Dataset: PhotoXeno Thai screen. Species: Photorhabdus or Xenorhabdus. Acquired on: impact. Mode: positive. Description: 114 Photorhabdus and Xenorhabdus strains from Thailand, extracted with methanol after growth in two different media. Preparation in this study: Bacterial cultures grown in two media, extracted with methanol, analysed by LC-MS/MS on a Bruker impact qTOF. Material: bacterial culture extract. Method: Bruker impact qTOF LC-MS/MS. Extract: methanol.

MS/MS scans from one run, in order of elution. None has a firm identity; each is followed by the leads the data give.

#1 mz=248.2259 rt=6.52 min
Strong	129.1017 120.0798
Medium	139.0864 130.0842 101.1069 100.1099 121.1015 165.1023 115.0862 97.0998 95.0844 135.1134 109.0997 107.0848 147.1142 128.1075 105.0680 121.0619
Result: Formula: undetermined. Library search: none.

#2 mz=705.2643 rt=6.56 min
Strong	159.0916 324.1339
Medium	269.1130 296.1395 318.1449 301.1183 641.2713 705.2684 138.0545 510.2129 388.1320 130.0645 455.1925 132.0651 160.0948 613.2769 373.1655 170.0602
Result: Likely formula C35H40N6O8S ([M+H]+, ion C35H41N6O8S+).
Annotated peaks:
705.2684: C35H41N6O8S+ precursor
159.0916: C10H11N2+
138.0545: C7H8NO2+
132.0651: C5H10NO3+
130.0645: C9H8N+

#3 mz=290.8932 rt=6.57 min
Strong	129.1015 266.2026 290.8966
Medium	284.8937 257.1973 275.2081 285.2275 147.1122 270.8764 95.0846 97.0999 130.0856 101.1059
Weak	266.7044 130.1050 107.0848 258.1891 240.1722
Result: Formula: undetermined. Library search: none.

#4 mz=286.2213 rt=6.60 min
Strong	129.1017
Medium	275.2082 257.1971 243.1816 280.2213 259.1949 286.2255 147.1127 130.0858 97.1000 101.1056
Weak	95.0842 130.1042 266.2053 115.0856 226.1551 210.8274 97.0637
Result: Small ions: 115.0856 C5H11N2O+, 101.1056 C5H13N2+, 97.1000 C7H13+. Formula: undetermined. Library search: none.

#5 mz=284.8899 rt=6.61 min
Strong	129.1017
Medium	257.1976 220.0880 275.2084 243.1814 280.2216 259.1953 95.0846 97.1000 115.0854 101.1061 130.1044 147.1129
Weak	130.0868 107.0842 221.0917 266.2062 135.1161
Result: Formula: undetermined. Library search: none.

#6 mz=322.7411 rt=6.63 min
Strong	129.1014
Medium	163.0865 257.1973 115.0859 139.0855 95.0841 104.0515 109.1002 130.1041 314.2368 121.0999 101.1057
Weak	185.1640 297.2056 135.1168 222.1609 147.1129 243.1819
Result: Small ions: 115.0859 C5H11N2O+, 101.1057 C5H13N2+. Formula: undetermined. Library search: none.

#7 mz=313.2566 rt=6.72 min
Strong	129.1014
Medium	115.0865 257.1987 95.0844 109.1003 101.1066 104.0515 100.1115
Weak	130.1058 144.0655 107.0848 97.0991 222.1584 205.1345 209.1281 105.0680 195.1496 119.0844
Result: Small ions: 115.0865 C5H11N2O+, 101.1066 C5H13N2+, 100.1115 C6H14N+, 97.0991 C7H13+. Ranked ion formulas (unconfirmed): C16H33N4O2+ 0.17. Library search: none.

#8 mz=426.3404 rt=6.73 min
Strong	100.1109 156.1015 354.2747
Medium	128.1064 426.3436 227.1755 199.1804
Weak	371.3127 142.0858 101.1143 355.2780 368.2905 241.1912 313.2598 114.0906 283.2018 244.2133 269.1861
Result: Small ions: 100.1109 C6H14N+. Formula: undetermined. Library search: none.

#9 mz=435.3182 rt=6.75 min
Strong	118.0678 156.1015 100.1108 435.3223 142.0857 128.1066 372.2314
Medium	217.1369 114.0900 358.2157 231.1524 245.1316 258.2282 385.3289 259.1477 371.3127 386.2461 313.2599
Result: Small ions: 100.1108 C6H14N+. Formula: undetermined. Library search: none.

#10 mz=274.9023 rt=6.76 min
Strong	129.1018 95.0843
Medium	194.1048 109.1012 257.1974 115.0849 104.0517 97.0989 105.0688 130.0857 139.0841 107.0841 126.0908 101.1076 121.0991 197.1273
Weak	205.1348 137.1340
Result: Formula: undetermined. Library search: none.

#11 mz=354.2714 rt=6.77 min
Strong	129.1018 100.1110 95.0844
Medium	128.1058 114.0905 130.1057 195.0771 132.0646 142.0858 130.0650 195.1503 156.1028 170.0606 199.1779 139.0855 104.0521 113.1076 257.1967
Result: Small ions: 113.1076 C6H13N2+, 100.1110 C6H14N+. Ranked ion formulas (unconfirmed): C19H36N3O3+ 0.21. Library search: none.

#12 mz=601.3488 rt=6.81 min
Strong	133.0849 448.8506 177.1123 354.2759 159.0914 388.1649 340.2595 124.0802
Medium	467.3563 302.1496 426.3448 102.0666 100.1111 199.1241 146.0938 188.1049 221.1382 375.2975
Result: Small ions: 100.1111 C6H14N+. Formula: undetermined. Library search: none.

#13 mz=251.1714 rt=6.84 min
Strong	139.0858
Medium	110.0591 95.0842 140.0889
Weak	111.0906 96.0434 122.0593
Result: Ranked ion formulas (unconfirmed): C14H23N2O2+ 0.19. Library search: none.

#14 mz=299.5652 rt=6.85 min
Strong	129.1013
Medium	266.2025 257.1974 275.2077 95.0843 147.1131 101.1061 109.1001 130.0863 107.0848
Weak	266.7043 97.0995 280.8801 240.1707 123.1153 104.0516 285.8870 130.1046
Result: Small ions: 97.0995 C7H13+. Formula: undetermined. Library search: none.

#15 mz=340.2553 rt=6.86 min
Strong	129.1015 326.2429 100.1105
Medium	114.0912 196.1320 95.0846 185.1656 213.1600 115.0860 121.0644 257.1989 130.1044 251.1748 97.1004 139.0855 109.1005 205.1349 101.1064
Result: Small ions: 115.0860 C5H11N2O+, 101.1064 C5H13N2+, 100.1105 C6H14N+, 97.1004 C7H13+. Ranked ion formulas (unconfirmed): C18H34N3O3+ 0.13. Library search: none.

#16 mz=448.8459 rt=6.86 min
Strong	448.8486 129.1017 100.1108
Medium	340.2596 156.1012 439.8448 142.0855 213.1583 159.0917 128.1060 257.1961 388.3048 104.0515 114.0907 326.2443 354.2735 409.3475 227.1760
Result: Small ions: 100.1108 C6H14N+. Formula: undetermined. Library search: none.

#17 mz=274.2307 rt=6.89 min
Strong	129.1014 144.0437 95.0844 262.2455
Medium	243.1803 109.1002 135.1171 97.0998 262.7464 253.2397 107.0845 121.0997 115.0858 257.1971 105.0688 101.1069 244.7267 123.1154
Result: Small ions: 135.1171 C10H15+, 101.1069 C5H13N2+, 97.0998 C7H13+. Formula: undetermined. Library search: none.

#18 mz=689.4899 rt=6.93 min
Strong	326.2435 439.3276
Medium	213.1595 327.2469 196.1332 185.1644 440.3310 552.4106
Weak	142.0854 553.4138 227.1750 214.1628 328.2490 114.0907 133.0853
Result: Likely formula C37H64N6O6 ([M+H]+, ion C37H65N6O6+).
Annotated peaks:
213.1595: C11H21N2O2+
196.1332: C11H18NO2+
185.1644: C10H21N2O+
142.0854: C7H12NO2+
Structure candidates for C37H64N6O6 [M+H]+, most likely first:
CNC(C(=O)NC(C(=O)N(C)C(C(=O)N(C)C(C(=O)N(C)C(C(=O)NCCc1ccc(O)cc1)C(C)C)C(C)C)C(C)C)C(C)C)C(C)C (0.08)
CNC(C(=O)NC(C(=O)N(C)C(C(=O)N(C)C(C(=O)N(C)C(C(=O)NCC(O)c1ccccc1)C(C)C)C(C)C)C(C)C)C(C)C)C(C)C (0.07)
CNC(C(=O)NC(C(=O)N(C)C(C(=O)N(C)C(C(=O)N(C)C(C(=O)NCCc1ccccc1O)C(C)C)C(C)C)C(C)C)C(C)C)C(C)C (in silico) (0.05)
CNC(C(=O)NC(C(=O)N(C)C(C(=O)N(C)C(C(=O)N(C)C(C(=O)NCCc1cccc(O)c1)C(C)C)C(C)C)C(C)C)C(C)C)C(C)C (in silico) (0.03)
none of these (0.77)

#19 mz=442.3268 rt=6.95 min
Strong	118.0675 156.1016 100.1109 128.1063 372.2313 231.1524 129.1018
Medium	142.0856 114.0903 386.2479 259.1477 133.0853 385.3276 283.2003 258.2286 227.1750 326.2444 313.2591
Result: Small ions: 100.1109 C6H14N+. Formula: undetermined. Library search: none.

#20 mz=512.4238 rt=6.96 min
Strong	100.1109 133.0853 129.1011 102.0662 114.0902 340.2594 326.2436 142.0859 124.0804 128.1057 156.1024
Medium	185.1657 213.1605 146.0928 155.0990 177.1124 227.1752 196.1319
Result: Small ions: 100.1109 C6H14N+. Formula: undetermined. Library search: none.

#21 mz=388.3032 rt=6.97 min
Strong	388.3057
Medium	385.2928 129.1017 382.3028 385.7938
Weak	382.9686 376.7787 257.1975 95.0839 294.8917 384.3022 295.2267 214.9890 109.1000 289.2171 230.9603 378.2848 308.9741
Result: Formula: undetermined. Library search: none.

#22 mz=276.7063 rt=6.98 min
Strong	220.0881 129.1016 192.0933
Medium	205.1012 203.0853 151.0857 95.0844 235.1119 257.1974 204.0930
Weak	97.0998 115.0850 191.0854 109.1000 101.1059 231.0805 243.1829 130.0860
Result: Formula: undetermined. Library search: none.

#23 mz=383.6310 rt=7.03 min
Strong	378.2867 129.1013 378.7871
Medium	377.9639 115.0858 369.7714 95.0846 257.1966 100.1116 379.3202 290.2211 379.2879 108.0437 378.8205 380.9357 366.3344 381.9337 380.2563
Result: Small ions: 115.0858 C5H11N2O+, 100.1116 C6H14N+. Formula: undetermined. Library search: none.

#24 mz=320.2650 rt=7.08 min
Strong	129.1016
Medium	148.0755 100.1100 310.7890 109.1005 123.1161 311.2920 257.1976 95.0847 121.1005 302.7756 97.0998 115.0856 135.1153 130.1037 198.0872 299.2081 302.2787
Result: Small ions: 115.0856 C5H11N2O+, 100.1100 C6H14N+, 97.0998 C7H13+. Formula: undetermined. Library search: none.

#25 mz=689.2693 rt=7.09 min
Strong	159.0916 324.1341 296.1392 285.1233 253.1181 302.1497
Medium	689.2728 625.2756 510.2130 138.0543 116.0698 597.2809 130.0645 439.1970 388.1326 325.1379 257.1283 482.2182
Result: Best ion formula, uncertain: C35H41N6O7S+.
Annotated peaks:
689.2728: C35H41N6O7S+ precursor
159.0916: C10H11N2+
138.0543: C7H8NO2+
130.0645: C9H8N+
116.0698: C5H10NO2+
